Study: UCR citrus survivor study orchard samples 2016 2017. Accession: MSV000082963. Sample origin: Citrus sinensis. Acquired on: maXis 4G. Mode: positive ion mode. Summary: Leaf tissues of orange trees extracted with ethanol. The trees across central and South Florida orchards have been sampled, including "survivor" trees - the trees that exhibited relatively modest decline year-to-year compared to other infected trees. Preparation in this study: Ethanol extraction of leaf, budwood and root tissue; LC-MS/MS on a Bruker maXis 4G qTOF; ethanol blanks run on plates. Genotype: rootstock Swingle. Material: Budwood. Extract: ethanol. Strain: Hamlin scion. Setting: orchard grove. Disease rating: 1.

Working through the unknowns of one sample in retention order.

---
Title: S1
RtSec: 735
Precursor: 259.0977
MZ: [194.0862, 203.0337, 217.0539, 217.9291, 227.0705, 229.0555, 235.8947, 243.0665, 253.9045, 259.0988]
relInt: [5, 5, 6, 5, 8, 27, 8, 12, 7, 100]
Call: Composition C15H15O4+; not identified further. A better scan would help confirm this.

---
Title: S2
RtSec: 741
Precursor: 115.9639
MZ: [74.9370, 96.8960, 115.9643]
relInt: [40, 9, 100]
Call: Reads as inorganic or metal-containing ion. A better scan would help confirm this.

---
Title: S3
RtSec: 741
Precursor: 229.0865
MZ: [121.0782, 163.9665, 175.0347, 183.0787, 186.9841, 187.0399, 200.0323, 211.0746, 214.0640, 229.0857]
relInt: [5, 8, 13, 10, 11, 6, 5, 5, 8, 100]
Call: Peaks explained: 211.0746 C14H11O2+, 187.0399 C11H7O3+. Best ion formula, uncertain: C14H13O3+.

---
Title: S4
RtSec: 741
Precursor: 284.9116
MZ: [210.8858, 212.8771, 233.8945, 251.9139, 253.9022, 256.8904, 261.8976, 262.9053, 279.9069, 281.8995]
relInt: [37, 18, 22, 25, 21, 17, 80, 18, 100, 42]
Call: Reads as inorganic or metal-containing ion. A better scan would help confirm this.

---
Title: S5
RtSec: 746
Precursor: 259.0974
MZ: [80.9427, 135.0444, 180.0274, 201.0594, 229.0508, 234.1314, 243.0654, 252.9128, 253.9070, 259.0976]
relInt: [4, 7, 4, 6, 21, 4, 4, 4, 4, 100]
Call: Assigned ions: 243.0654 C14H11O4+, 229.0508 C13H9O4+, 135.0444 C8H7O2+. Best ion formula, uncertain: C15H15O4+.

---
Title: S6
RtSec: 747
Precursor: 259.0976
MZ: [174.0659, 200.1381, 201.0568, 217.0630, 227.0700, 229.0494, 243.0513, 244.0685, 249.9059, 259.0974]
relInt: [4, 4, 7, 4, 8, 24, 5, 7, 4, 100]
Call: Peaks explained: 229.0494 C13H9O4+, 227.0700 C14H11O3+, 201.0568 C12H9O3+. Composition C15H15O4+; not identified further.

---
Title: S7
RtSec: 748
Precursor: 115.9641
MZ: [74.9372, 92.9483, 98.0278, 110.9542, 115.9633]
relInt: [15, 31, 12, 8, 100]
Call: Reads as inorganic or metal-containing ion. A better scan would help confirm this.

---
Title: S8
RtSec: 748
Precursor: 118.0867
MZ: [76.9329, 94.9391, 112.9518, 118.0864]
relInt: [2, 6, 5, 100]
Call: Composition C5H12NO2+; not identified further.
